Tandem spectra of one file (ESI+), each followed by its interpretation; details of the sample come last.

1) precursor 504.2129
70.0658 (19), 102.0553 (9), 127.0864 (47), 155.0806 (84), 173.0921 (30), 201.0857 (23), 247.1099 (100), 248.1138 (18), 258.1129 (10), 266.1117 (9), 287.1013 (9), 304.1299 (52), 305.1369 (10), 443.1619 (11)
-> Fragments with one fitting formula: 173.0921 C7H13N2O3+, 102.0553 C4H8NO2+, 70.0658 C4H8N+. Candidate ion formulas, none certain: C28H30N3O6+ 0.26. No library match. RT 1.2 min.

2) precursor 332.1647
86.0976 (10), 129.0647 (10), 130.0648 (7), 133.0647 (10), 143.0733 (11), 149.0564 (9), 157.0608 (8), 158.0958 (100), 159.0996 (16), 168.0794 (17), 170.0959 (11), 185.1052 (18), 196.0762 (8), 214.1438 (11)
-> Fragments with one fitting formula: 170.0959 C12H12N+, 158.0958 C11H12N+, 157.0608 C6H9N2O3+, 130.0648 C9H8N+. No formula scored well. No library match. RT 1.4 min.

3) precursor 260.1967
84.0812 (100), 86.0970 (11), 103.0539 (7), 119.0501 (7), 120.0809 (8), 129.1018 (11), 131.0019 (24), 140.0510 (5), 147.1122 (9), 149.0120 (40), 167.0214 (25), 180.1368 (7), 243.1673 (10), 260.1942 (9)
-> Tentatively H-Lys-Leu-OH, CC(C)CC(NC(=O)C(N)CCCCN)C(=O)O or a related isomer (C12H25N3O3, [M+H]+). Likely class: Carboxylic acids and derivatives. RT 1.4 min.
Peak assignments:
  84.0812 C5H10N+ loss of C7H16N2O3
  86.0970 C5H12N+ loss of C7H14N2O3
  103.0539 C8H7+ loss of C4H19N3O3
  120.0809 C8H10N+ loss of C4H16N2O3
  129.1018 C6H13N2O+ loss of C6H13NO2
  147.1122 C6H15N2O2+ loss of C6H11NO
  260.1942 C12H26N3O3+ precursor
Ranked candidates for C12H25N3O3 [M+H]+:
  H-Lys-Leu-OH, CC(C)CC(NC(=O)C(N)CCCCN)C(=O)O, p=0.16
  leucyllysine, CC(C)CC(N)C(=O)NC(CCCCN)C(=O)O, p=0.04
  none of these, p=0.80

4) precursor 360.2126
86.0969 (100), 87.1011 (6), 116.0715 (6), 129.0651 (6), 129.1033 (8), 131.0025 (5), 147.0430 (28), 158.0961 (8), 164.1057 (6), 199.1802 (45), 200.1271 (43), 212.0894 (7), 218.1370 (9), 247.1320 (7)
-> Best ion formula, uncertain: C16H30N3O6+. RT 1.5 min.
Peak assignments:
  86.0969 C5H12N+
  129.0651 C5H9N2O2+
  147.0430 C9H7O2+
  158.0961 C11H12N+
  199.1802 C11H23N2O+ loss of C5H7NO5
  200.1271 C10H18NO3+ loss of C6H12N2O3
  247.1320 C15H19O3+ loss of CH11N3O3
Ranked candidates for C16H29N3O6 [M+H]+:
  Leu-Leu-Asp, CC(C)CC(N)C(=O)NC(CC(C)C)C(=O)NC(CC(=O)O)C(=O)O, p=0.30
  Ile-Leu-Asp, CCC(C)C(N)C(=O)NC(CC(C)C)C(=O)NC(CC(=O)O)C(=O)O, p=0.03
  none of these, p=0.67

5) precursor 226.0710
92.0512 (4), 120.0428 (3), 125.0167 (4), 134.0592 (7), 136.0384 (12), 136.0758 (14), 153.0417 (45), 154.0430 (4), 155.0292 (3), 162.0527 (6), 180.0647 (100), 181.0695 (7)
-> Tentatively CC(Nc1cc(C(=O)O)ccc1O)C(=O)O or a related isomer (C10H11NO5, [M+H]+). Likely class: Carboxylic acids and derivatives. RT 1.7 min.
Peak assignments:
  134.0592 C8H8NO+ loss of C2H4O4
  136.0384 C7H6NO2+ loss of C3H6O3
  136.0758 C8H10NO+ loss of C2H2O4
  153.0417 C7H7NO3+•
  180.0647 C9H10NO3+ loss of CH2O2
Ranked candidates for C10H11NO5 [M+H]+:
  CC(Nc1cc(C(=O)O)ccc1O)C(=O)O, p=0.14
  none of these, p=0.86

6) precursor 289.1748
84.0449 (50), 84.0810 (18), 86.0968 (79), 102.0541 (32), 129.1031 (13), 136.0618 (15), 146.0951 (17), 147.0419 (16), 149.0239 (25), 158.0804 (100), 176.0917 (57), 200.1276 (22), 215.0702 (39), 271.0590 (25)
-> Ion C13H25N2O5+, likely [M+H]+ of C13H24N2O5; structure open. RT 2.7 min.
Peak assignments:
  84.0449 C4H6NO+
  84.0810 C5H10N+
  86.0968 C5H12N+
  102.0541 C4H8NO2+ loss of C9H17NO3
  149.0239 C8H5O3+ loss of C5H20N2O2
  158.0804 C7H12NO3+ loss of C6H13NO2
  176.0917 C7H14NO4+ loss of C6H11NO
  200.1276 C10H18NO3+ loss of C3H7NO2

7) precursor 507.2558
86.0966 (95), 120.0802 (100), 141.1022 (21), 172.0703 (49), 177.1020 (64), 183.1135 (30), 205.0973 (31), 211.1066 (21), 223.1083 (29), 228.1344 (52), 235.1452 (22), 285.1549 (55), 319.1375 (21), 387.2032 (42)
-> Best ion formula, uncertain: C23H35N6O7+. RT 2.8 min.
Peak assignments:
  86.0966 C5H12N+
  120.0802 C8H10N+
  141.1022 C7H13N2O+
  177.1020 C10H13N2O+
  183.1135 C9H15N2O2+
  205.0973 C11H13N2O2+
  211.1066 C10H15N2O3+
  223.1083 C11H15N2O3+
  228.1344 C10H18N3O3+
  285.1549 C12H21N4O4+
  319.1375 C12H21N3O7+•
  387.2032 C20H27N4O4+ loss of C3H8N2O3

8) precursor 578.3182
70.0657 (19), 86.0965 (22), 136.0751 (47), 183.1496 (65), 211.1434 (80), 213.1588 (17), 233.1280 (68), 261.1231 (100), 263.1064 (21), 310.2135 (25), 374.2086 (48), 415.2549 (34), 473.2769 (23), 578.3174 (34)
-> Ion C28H44N5O8+, likely [M+H]+ of C28H43N5O8; structure open. Likely class: Polypeptides. RT 3.0 min.
Peak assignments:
  70.0657 C4H8N+
  86.0965 C5H12N+
  136.0751 C8H10NO+
  183.1496 C10H19N2O+
  211.1434 C11H19N2O2+
  213.1588 C11H21N2O2+
  233.1280 C13H17N2O2+
  261.1231 C14H17N2O3+
  263.1064 C18H15O2+
  415.2549 C19H35N4O6+ loss of C9H9NO2
  578.3174 C28H44N5O8+ precursor

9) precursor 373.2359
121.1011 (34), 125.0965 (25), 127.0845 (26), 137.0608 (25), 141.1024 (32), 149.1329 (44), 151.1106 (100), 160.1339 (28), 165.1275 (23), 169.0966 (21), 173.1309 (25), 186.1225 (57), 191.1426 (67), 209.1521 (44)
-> Fragments with one fitting formula: 165.1275 C11H17O+, 149.1329 C11H17+, 141.1024 C7H13N2O+, 125.0965 C8H13O+, 121.1011 C9H13+. No formula scored well. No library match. RT 3.5 min.

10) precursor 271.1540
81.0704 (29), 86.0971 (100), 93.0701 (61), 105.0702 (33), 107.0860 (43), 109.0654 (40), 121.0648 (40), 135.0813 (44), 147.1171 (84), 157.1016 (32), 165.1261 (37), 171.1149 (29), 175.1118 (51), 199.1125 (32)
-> Fragments with one fitting formula: 147.1171 C11H15+, 121.0648 C8H9O+, 109.0654 C7H9O+, 107.0860 C8H11+, 105.0702 C8H9+, 93.0701 C7H9+, 86.0971 C5H12N+, 81.0704 C6H9+. No formula scored well. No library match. RT 3.7 min.

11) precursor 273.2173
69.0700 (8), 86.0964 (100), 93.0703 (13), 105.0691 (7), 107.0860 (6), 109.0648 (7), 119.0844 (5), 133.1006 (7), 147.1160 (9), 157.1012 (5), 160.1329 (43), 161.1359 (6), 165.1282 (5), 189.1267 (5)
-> Ion C14H29N2O3+, likely [M+H]+ of C14H28N2O3; structure open. A better scan would help confirm this. RT 3.7 min.
Peak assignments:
  69.0700 C5H9+
  86.0964 C5H12N+ loss of C9H17NO3
  93.0703 C7H9+ loss of C7H20N2O3
  105.0691 C8H9+ loss of C6H20N2O3
  107.0860 C8H11+ loss of C6H18N2O3
  109.0648 C7H9O+ loss of C7H20N2O2
  133.1006 C10H13+ loss of C4H16N2O3
  147.1160 C11H15+ loss of C3H14N2O3
  160.1329 C8H18NO2+ loss of C6H11NO

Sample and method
Source given for the study: food metagenome
Instrument: maXis
Sample metadata: method: C18 reverse phase, positive ESI, maXis Impact HD; strain: apple variety Ribston Pippen; latitude and longitude as deposited: 33.07 N, 116.59 W; extract: methanol; time: day 18 of fermentation; material: supernatant from fermenting juice
Project: GFOP - Food - Plate1-26;28
